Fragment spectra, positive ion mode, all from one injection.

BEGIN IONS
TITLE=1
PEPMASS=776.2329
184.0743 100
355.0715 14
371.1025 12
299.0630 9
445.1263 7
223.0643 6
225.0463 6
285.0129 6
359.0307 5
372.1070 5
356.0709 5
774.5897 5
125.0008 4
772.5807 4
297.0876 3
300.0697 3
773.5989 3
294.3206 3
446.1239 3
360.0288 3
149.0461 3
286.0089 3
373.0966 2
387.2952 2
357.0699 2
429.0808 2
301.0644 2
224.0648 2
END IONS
Likely siloxane background ion. This scan alone may not settle the call. RT 10.8 min.

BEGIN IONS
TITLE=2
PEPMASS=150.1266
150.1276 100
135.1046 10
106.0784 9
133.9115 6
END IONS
Ion formula probably C10H16N+. This scan alone may not settle the call. RT 10.3 min.

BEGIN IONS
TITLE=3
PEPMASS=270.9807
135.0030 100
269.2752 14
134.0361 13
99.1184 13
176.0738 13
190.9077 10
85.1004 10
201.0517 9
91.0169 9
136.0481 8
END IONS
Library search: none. Formula: undetermined. RT 14.4 min.

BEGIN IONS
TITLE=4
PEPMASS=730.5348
184.0750 100
730.5351 19 precursor
727.4734 12
728.4743 10
727.9784 7
125.0013 6 C2H6O4P+
686.4388 5
185.0776 5
728.9900 2
END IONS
C40H77NO8P+; most likely C40H76NO8P as [M+H]+. No structure assigned. This scan alone may not settle the call. RT 12.9 min.

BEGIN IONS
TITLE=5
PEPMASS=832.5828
184.0742 100 C5H15NO4P+
832.5828 45 precursor
829.5582 29
828.5500 16
645.4860 14 C36H70O7P+
208.0015 12
146.9834 12 C4H4O4P+
649.5201 10
646.4826 10 C35H69NO7P+
770.4828 9
830.5445 7
830.5905 6
769.4666 5
651.5344 4
86.0970 4
185.0759 4
647.5029 3
125.0014 3
650.5057 3
771.4921 3
623.5089 2
773.5319 2
769.4071 2
756.5693 2
652.5340 2
186.0776 2
775.5299 2
END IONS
C48H83NO8P+; most likely C48H82NO8P as [M+H]+. No structure assigned. Class: Glycerophospholipids. RT 14.6 min.

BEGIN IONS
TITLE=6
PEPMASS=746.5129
184.0747 100
746.5149 37 precursor
609.5256 26 C39H70NaO3+
602.5237 15
703.4769 11 C39H69NaO7P+
385.2730 11
743.5601 9
601.5164 9
605.4935 7
164.0093 7 C2H8NNaO4P+
185.0779 7
610.5253 6
744.5856 6
279.2665 5
87.0419 5
463.2245 5 C23H37NaO6P+
704.4689 4 C38H68NNaO7P+
86.0960 4 C5H12N+
603.5336 4
120.9649 4
606.5056 4
125.0006 4
734.5698 4
611.5231 3
742.5658 3
651.5476 3
258.1736 3
135.1188 2
709.3741 2
364.2392 2
184.0150 2
264.2416 2
355.2904 2
744.5131 2
734.5258 2
157.1069 2
END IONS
Ion formula probably C41H74NNaO7P+. Class: Glycerophospholipids. RT 11.7 min.

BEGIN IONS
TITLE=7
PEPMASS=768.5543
768.5605 100 precursor
627.5331 87
146.9827 46
184.0750 44
628.5407 41 C37H75NO4P+
756.5494 34
164.0096 31
86.0958 22 C5H12N+
709.5198 21 C41H74O7P+
605.5487 18
752.5273 17 C42H75NO8P+
725.4960 15
760.5939 14
226.9508 12
723.4843 11
358.3108 11 C24H40NO+
120.9638 10
239.2339 10
599.5037 10
757.5565 10
203.1853 10
577.5159 10
625.5118 10
697.4824 9 C39H70O8P+
766.5324 8
137.1287 8
606.5752 8
580.5383 8
186.0787 7
441.2379 7
551.5026 7
573.4982 7
729.4655 7
182.0224 7
629.5452 7
733.1024 6
END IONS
Ion formula probably C43H79NO8P+. Class: Glycerophospholipids. RT 14.6 min.

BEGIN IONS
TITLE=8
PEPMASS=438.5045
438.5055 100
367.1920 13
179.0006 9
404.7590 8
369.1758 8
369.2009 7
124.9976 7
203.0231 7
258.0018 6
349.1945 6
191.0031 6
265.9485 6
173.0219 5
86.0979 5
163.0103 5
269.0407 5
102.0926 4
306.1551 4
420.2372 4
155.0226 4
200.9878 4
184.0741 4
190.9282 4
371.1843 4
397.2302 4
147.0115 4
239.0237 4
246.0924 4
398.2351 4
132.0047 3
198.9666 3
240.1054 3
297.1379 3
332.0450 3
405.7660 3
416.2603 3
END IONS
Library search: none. Formula: undetermined. Low-mass fragments fit 86.0979 C5H12N+. RT 11.7 min.

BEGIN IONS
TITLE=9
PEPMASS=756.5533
184.0748 100
756.5524 78 precursor
146.9830 29 C4H4O4P+
697.4796 16 C39H70O8P+
573.4899 12 C37H65O4+
551.5070 10 C35H67O4+
753.5266 10
698.4817 8 C38H69NO8P+
86.0973 7 C5H12N+
124.9994 5 C2H6O4P+
185.0799 5
754.5325 4
574.4941 3
552.5115 3
569.4601 3
752.5242 2
694.4523 2
END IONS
C42H79NO8P+; most likely C42H78NO8P as [M+H]+. No structure assigned. RT 11.0 min.

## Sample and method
Organism or sample type: Mus musculus
Acquired on: Bruker impact HD (Q-TOF)
Material: fetal brain
Time: embryonic day 17.5
Study: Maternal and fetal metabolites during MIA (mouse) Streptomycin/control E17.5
